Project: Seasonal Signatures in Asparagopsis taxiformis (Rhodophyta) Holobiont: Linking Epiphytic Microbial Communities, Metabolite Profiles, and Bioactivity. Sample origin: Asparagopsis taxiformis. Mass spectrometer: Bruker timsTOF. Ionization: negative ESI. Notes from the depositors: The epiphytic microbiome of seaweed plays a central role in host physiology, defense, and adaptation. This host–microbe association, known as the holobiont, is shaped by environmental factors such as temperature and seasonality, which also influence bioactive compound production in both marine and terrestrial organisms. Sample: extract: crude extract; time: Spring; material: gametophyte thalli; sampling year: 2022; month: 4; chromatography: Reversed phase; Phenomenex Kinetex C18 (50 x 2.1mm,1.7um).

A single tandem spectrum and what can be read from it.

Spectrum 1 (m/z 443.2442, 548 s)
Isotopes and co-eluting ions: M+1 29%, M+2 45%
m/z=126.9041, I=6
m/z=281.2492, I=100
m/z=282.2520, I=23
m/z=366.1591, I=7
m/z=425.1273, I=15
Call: Ion formula C26H35O6-; adduct and structure open. This scan alone may not settle the call.
